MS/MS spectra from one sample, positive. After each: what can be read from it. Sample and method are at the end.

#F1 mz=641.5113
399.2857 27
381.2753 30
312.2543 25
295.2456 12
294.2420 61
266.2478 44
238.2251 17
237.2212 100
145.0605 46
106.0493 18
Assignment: Likely formula C36H68N2O7 ([M+H]+, ion C36H69N2O7+). Likely class: Carboxylic acids and derivatives. Retention time: 590 s.
Peak assignments: 106.0493 = C3H8NO3+ | 145.0605 = C5H9N2O3+ | 237.2212 = C16H29O+ | 266.2478 = C17H32NO+ | 294.2420 = C18H32NO2+ | 312.2543 = C18H34NO3+ | 381.2753 = C21H37N2O4+ | 399.2857 = C21H39N2O5+
Ranked candidates for C36H68N2O7 [M+H]+: Topostin D (D640), CCCCCCCCCCCCCC(CC(=O)NCC(=O)NC(CO)C(=O)O)OC(=O)CCCCCCCCCCCC(C)C: 0.21 | CC(C)CCCCCCCCCCCC(=O)OC(CCCCCCCCCCC(C)C)CC(=O)NCC(=O)NC(CO)C(=O)O: 0.20 | NAGlySer 15:0/16:0, CCCCCCCCCCCCCCC(=O)OC(CCCCCCCC)CCCCCCC(=O)NCC(=O)NC(CO)C(=O)O: 0.13 | none of these: 0.46

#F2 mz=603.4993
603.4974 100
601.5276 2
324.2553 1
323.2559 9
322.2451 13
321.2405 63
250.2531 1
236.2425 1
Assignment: Tentative composition C36H68NaO5+. A better scan would help confirm this. Retention time: 611 s.
Ranked candidates for C36H68O5 [M+Na]+: [(Z,12R)-12-hydroxyoctadec-9-enoyl] 12-hydroxyoctadecanoate, CCCCCCC(O)CC=CCCCCCCCC(=O)OC(=O)CCCCCCCCCCC(O)CCCCCC: 0.13 | 12-(12-hydroxyoctadecanoyloxy)octadec-9-enoic acid, CCCCCCC(O)CCCCCCCCCCC(=O)OC(CC=CCCCCCCCC(=O)O)CCCCCC: 0.07 | none of these: 0.80

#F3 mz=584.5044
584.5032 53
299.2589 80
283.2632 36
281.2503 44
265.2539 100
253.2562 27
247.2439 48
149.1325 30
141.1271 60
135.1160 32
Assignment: Likely the lipid Cer 36:3;O2 (C36H67NO3, [M+Na]+). Another ion of the same compound would help confirm this. Retention time: 611 s.
Peak assignments: 135.1160 = C10H15+ | 141.1271 = C9H17O+ | 149.1325 = C11H17+ | 265.2539 = C18H33O+ | 283.2632 = C18H35O2+ | 299.2589 = C18H35O3+ | 584.5032 = C36H67NNaO3+ (precursor)

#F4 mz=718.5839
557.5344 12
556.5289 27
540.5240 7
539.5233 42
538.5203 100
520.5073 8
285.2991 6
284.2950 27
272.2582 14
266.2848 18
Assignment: A weak lead: HexCer 34:0;O3, C40H79NO9, [M+H]+. Retention time: 583 s.
Peak assignments: 266.2848 = C18H36N+ | 272.2582 = C16H34NO2+ | 284.2950 = C18H38NO+ | 520.5073 = C34H66NO2+ (loss of C6H14O7) | 538.5203 = C34H68NO3+ (loss of C6H12O6) | 556.5289 = C34H70NO4+ (loss of C6H10O5)

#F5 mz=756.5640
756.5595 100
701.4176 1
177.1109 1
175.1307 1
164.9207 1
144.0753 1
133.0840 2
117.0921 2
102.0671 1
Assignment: Likely the lipid HexCer 34:0;O4 (C40H79NO10, [M+Na]+). A better scan would help confirm this. Retention time: 551 s.
Peak assignments: 117.0921 = C6H13O2+ | 175.1307 = C9H19O3+ | 756.5595 = C40H79NNaO10+ (precursor)

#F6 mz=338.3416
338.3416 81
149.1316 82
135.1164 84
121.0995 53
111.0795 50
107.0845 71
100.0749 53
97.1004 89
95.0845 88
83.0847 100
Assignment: Likely formula C22H43NO ([M+H]+, ion C22H44NO+). Likely class: Fatty Acyls. Retention time: 545 s.
Peak assignments: 83.0847 = C6H11+ | 95.0845 = C7H11+ | 97.1004 = C7H13+ | 100.0749 = C5H10NO+ | 107.0845 = C8H11+ | 111.0795 = C7H11O+ | 121.0995 = C9H13+ | 135.1164 = C10H15+ | 149.1316 = C11H17+ (loss of C11H27NO) | 338.3416 = C22H44NO+ (precursor)

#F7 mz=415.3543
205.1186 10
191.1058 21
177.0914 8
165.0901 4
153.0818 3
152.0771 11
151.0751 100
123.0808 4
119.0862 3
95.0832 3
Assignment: Likely formula C28H46O2 ([M+H]+, ion C28H47O2+). Retention time: 508 s.
Peak assignments: 151.0751 = C9H11O2+ | 177.0914 = C11H13O2+ | 191.1058 = C12H15O2+
Ranked candidates for C28H46O2 [M+H]+: CC(C)=CCCC(C)CCCC(C)CCCC1(C)CCc2cc(O)c(C)c(C)c2O1: 0.28 | CC(C)=CCCC(C)CCCC(C)CCCC1(C)CCc2c(C)c(O)cc(C)c2O1: 0.13 | none of these: 0.59

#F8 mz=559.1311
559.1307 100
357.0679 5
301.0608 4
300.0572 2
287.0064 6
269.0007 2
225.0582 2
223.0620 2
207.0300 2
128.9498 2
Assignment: Reads as siloxane background ion. A better scan would help confirm this. Retention time: 495 s.

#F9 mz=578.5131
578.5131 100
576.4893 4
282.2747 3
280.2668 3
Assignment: Tentative composition C34H69NNaO4+. Retention time: 600 s.

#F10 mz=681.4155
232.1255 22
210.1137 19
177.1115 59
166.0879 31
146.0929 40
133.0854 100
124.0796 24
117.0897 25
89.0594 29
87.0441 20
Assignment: Likely formula C35H62O11 ([M+Na]+, ion C35H62NaO11+). Another ion of the same compound would help confirm this. Retention time: 442 s.
Peak assignments: 87.0441 = C4H7O2+ | 89.0594 = C4H9O2+ | 117.0897 = C6H13O2+ | 133.0854 = C6H13O3+ | 177.1115 = C8H17O4+

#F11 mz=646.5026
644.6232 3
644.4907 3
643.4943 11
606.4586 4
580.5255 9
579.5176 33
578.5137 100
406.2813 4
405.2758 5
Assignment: Reads as inorganic or metal-containing ion. Retention time: 604 s.

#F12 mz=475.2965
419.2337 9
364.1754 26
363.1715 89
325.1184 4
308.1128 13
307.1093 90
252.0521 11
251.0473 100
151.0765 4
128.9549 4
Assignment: Likely formula C28H43O4P ([M+H]+, ion C28H44O4P+). Retention time: 467 s.
Peak assignments: 307.1093 = C16H20O4P+ (loss of C12H24) | 363.1715 = C20H28O4P+ (loss of C8H16) | 419.2337 = C24H36O4P+ (loss of C4H8)
Ranked candidates for C28H43O4P [M+H]+: bis(2,4-ditert-butylphenyl) hydrogen phosphate, CC(C)(C)c1ccc(OP(=O)(O)Oc2ccc(C(C)(C)C)cc2C(C)(C)C)c(C(C)(C)C)c1: 0.30 | bis(2,6-ditert-butylphenyl) hydrogen phosphate, CC(C)(C)c1cccc(C(C)(C)C)c1OP(=O)(O)Oc1c(C(C)(C)C)cccc1C(C)(C)C: 0.07 | CC(C)(C)CC(C)(C)c1ccc(OP(=O)(O)Oc2ccc(C(C)(C)CC(C)(C)C)cc2)cc1: 0.04 | bis(3,5-ditert-butylphenyl) hydrogen phosphate, CC(C)(C)c1cc(OP(=O)(O)Oc2cc(C(C)(C)C)cc(C(C)(C)C)c2)cc(C(C)(C)C)c1: 0.03 | none of these: 0.56

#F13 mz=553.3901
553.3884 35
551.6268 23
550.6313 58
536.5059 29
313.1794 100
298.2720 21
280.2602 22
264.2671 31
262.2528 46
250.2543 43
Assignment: Composition C30H58NaO5S+; not identified further. Another ion of the same compound would help confirm this. Much of the strong signal is not assigned to this ion. Retention time: 592 s.

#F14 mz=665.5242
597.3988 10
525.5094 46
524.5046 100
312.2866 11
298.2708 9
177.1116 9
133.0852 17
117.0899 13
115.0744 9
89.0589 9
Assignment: Likely formula C35H73N2O7P ([M+H]+, ion C35H74N2O7P+). A better scan would help confirm this. Retention time: 528 s.
Peak assignments: 115.0744 = C6H11O2+ | 117.0899 = C6H13O2+ | 298.2708 = C18H36NO2+ | 312.2866 = C19H38NO2+ | 524.5046 = C33H66NO3+ (loss of C2H8NO4P)

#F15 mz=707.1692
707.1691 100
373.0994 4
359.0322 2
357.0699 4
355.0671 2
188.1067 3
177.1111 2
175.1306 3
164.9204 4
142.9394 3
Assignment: Reads as siloxane background ion. A better scan would help confirm this. Retention time: 557 s.

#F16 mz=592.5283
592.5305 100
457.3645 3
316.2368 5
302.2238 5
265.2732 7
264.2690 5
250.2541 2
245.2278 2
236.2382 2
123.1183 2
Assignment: Likely the lipid Cer 35:0;O3 (C35H71NO4, [M+Na]+). Another ion of the same compound would help confirm this. Retention time: 617 s.
Peak assignments: 236.2382 = C16H30N+ | 245.2278 = C18H29+ | 250.2541 = C17H32N+ | 264.2690 = C18H34N+ | 592.5305 = C35H71NNaO4+ (precursor)

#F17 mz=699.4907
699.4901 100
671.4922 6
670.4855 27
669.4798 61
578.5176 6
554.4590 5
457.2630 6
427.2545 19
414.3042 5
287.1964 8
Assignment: Mass differences fit CO to 671.4922, CH2O to 669.4798. No confident formula. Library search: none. Retention time: 601 s.

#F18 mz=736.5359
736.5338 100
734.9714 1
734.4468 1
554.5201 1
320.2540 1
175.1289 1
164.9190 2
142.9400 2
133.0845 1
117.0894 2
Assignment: Tentative composition C40H75NNaO9+. Another ion of the same compound would help confirm this. Retention time: 554 s.
Peak assignments: 117.0894 = C6H13O2+ | 320.2540 = C18H35NNaO2+ | 554.5201 = C36H69NNaO+ (loss of C4H6O8) | 736.5338 = C40H75NNaO9+ (precursor)

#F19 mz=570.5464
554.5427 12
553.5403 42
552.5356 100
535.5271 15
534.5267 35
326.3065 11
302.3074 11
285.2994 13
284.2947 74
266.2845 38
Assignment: A weak lead: Cer 35:0;O3, C35H71NO4, [M+H]+. Retention time: 614 s.
Peak assignments: 266.2845 = C18H36N+ | 284.2947 = C18H38NO+ | 326.3065 = C20H40NO2+ | 534.5267 = C35H68NO2+ (loss of 2 H2O) | 552.5356 = C35H70NO3+ (loss of H2O)

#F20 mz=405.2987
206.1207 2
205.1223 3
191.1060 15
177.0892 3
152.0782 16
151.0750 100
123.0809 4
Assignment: [M+H]+ of C25H40O4; probably 11'-Carboxy-gamma-chromanol, Cc1c(O)cc2c(c1C)OC(C)(CCCC(C)CCCC(C)CCC(=O)O)CC2 or a near isomer. Retention time: 445 s.
Peak assignments: 123.0809 = C8H11O+ | 151.0750 = C9H11O2+ | 191.1060 = C12H15O2+
Ranked candidates for C25H40O4 [M+H]+: 11'-Carboxy-gamma-chromanol, Cc1c(O)cc2c(c1C)OC(C)(CCCC(C)CCCC(C)CCC(=O)O)CC2: 0.71 | none of these: 0.29

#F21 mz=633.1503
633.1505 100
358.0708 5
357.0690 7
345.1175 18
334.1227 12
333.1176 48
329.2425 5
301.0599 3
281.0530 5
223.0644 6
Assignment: Reads as siloxane background ion. A better scan would help confirm this. Retention time: 529 s.

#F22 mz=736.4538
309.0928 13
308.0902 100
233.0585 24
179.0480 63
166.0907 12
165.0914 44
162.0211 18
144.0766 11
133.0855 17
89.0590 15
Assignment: Likely formula C39H65N3O8S ([M+H]+, ion C39H66N3O8S+). Retention time: 480 s.
Peak assignments: 144.0766 = C5H10N3O2+ | 162.0211 = C5H8NO3S+ | 165.0914 = C10H13O2+ | 166.0907 = C6H16NO2S+

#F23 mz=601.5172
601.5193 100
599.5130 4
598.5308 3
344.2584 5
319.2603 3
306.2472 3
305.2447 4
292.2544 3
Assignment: Tentative composition C39H69O4+. A better scan would help confirm this. Retention time: 622 s.

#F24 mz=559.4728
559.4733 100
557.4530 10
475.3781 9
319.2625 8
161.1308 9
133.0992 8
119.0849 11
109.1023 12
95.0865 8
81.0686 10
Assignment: Tentative composition C36H63O4+. Retention time: 580 s.
Peak assignments: 81.0686 = C6H9+ | 95.0865 = C7H11+ | 109.1023 = C8H13+ | 119.0849 = C9H11+ | 161.1308 = C12H17+ | 319.2625 = C21H35O2+ | 475.3781 = C30H51O4+ (loss of C6H12) | 559.4733 = C36H63O4+ (precursor)
Ranked candidates for C36H62O4 [M+H]+: CCC=CCC=CCC=CCC=CCCCCCCC(=O)OC(CCCCCCCC)CCCCCCC(=O)O: 0.15 | CCC=CCC=CCC=CCC=CCCCCCCCCCCC(=O)OC(CCCCC)CCCCCC(=O)O: 0.07 | CCC=CCC=CCC=CCC=CCCCCCCCCCCCCC(=O)OC(CCC)CCCCCC(=O)O: 0.07 | 9-decanoyloxyhexacosa-14,17,20,23-tetraenoic acid, CCC=CCC=CCC=CCC=CCCCCC(CCCCCCCC(=O)O)OC(=O)CCCCCCCCC: 0.05 | CCCCCC=CCC=CCC=CCC=CCCCCCC(=O)OC(C)CCCCCCCCCCCC(=O)O: 0.04 | none of these: 0.62

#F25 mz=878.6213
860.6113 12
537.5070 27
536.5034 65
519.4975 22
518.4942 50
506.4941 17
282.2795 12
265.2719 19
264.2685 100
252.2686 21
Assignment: A weak lead: Hex2Cer 34:1;O3, C46H87NO14, [M+H]+. Retention time: 550 s.
Peak assignments: 252.2686 = C17H34N+ | 264.2685 = C18H34N+ | 282.2795 = C18H36NO+ | 506.4941 = C33H64NO2+ | 518.4942 = C34H64NO2+ | 536.5034 = C34H66NO3+ | 860.6113 = C46H86NO13+ (loss of H2O)

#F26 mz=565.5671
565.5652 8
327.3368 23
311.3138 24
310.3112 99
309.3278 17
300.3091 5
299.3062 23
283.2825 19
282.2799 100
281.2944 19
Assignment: [M+H]+ of C36H72N2O2; probably N-[2-(hexadecanoylamino)ethyl]octadecanamide, CCCCCCCCCCCCCCCCCC(=O)NCCNC(=O)CCCCCCCCCCCCCCC or a near isomer. Retention time: 573 s.
Peak assignments: 281.2944 = C18H37N2+ | 282.2799 = C18H36NO+ | 299.3062 = C18H39N2O+ | 309.3278 = C20H41N2+ | 310.3112 = C20H40NO+ | 327.3368 = C20H43N2O+ | 565.5652 = C36H73N2O2+ (precursor)
Ranked candidates for C36H72N2O2 [M+H]+: N-[2-(hexadecanoylamino)ethyl]octadecanamide, CCCCCCCCCCCCCCCCCC(=O)NCCNC(=O)CCCCCCCCCCCCCCC: 0.73 | none of these: 0.27

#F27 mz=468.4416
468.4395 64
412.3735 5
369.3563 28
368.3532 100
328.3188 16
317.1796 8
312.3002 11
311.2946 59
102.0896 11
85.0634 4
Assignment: Tentatively CCCCCCCCCCCCCCCCCC(=O)OCCN1C(C)(C)CC(O)CC1(C)C or a related isomer (C29H57NO3, [M+H]+). Retention time: 451 s.
Peak assignments: 85.0634 = C5H9O+ | 102.0896 = C5H12NO+ | 311.2946 = C20H39O2+ (loss of C9H19NO) | 328.3188 = C20H42NO2+ (loss of C9H16O) | 368.3532 = C23H46NO2+ (loss of C6H12O) | 412.3735 = C25H50NO3+ (loss of C4H8) | 468.4395 = C29H58NO3+ (precursor)
Ranked candidates for C29H57NO3 [M+H]+: CCCCCCCCCCCCCCCCCC(=O)OCCN1C(C)(C)CC(O)CC1(C)C: 0.62 | none of these: 0.38

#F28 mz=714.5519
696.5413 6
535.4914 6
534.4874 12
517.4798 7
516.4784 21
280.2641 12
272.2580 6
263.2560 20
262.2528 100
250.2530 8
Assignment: A weak lead: HexCer 34:2;O3, C40H75NO9, [M+H]+. Retention time: 553 s.
Peak assignments: 250.2530 = C17H32N+ | 262.2528 = C18H32N+ | 272.2580 = C16H34NO2+ | 280.2641 = C18H34NO+ | 516.4784 = C34H62NO2+ (loss of C6H14O7) | 534.4874 = C34H64NO3+ (loss of C6H12O6) | 696.5413 = C40H74NO8+ (loss of H2O)

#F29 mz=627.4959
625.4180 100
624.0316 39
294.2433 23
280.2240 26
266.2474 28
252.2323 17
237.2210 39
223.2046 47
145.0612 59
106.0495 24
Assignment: Composition C35H67N2O7+; not identified further. Likely class: Carboxylic acids and derivatives. Retention time: 577 s.
Peak assignments: 106.0495 = C3H8NO3+ | 145.0612 = C5H9N2O3+ | 223.2046 = C15H27O+ | 237.2210 = C16H29O+ | 252.2323 = C16H30NO+ | 266.2474 = C17H32NO+ | 280.2240 = C17H30NO2+ | 294.2433 = C18H32NO2+

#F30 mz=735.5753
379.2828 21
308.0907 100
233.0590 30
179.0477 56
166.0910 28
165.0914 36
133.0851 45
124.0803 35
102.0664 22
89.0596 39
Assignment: Tentative composition C42H80NaO8+. A better scan would help confirm this. Retention time: 479 s.
Peak assignments: 165.0914 = C10H13O2+

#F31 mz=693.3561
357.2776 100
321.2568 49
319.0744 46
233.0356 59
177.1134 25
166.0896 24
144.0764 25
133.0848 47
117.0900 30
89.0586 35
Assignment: Likely formula C41H53ClO7 ([M+H]+, ion C41H54ClO7+). Retention time: 509 s.
Peak assignments: 117.0900 = C6H13O2+ | 357.2776 = C24H37O2+
Ranked candidates for C41H53ClO7 [M+H]+: CC(CCC(=O)O)C1CCC2C3C(O)CC4CC(OC(=O)C(C)(C)Oc5ccc(C(=O)c6ccc(Cl)cc6)cc5)CCC4(C)C3CCC12C (in silico): 0.19 | none of these: 0.81

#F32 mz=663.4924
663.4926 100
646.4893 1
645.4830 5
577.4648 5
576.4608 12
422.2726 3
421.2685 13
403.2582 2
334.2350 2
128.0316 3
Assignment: Tentatively Topostin D (D640), CCCCCCCCCCCCCC(CC(=O)NCC(=O)NC(CO)C(=O)O)OC(=O)CCCCCCCCCCCC(C)C or a related isomer (C36H68N2O7, [M+Na]+). Retention time: 589 s.
Peak assignments: 128.0316 = C3H7NNaO3+ | 403.2582 = C21H36N2NaO4+ | 421.2685 = C21H38N2NaO5+ | 645.4830 = C36H66N2NaO6+ (loss of H2O) | 663.4926 = C36H68N2NaO7+ (precursor)
Ranked candidates for C36H68N2O7 [M+Na]+: CC(C)CCCCCCCCCCCC(=O)OC(CCCCCCCCCCC(C)C)CC(=O)NCC(=O)NC(CO)C(=O)O: 0.30 | Topostin D (D640), CCCCCCCCCCCCCC(CC(=O)NCC(=O)NC(CO)C(=O)O)OC(=O)CCCCCCCCCCCC(C)C: 0.11 | NAGlySer 15:0/16:0, CCCCCCCCCCCCCCC(=O)OC(CCCCCCCC)CCCCCCC(=O)NCC(=O)NC(CO)C(=O)O: 0.04 | CC(C)CCCCCCCCCCCC(CC(=O)NCC(=O)NC(CO)C(=O)O)OC(=O)CCCCCCCCCCC(C)C (in silico): 0.03 | none of these: 0.52

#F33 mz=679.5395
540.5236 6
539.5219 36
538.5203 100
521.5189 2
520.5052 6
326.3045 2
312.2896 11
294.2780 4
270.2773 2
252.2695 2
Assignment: A weak lead: PE-Cer 34:0;O3, C36H75N2O7P, [M+H]+. Retention time: 563 s.
Peak assignments: 312.2896 = C19H38NO2+ | 520.5052 = C34H66NO2+ (loss of C2H10NO5P) | 538.5203 = C34H68NO3+ (loss of C2H8NO4P)

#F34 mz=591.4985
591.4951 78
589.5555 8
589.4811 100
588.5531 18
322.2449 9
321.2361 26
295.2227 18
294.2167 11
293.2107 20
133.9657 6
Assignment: Composition C35H68NaO5+; not identified further. Retention time: 627 s.

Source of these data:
Organism: Homo sapiens
MS platform: maXis
Study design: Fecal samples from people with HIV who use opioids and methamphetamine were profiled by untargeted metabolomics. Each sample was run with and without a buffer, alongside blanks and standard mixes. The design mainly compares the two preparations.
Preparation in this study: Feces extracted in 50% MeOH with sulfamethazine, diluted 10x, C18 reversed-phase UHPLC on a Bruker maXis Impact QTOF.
Treatment: no buffer
Material: feces
Method: C18 RP-UHPLC, Bruker maXis Impact
Extract: 50% methanol
Clinical group: HIV infection with opioid and methamphetamine addiction
Title: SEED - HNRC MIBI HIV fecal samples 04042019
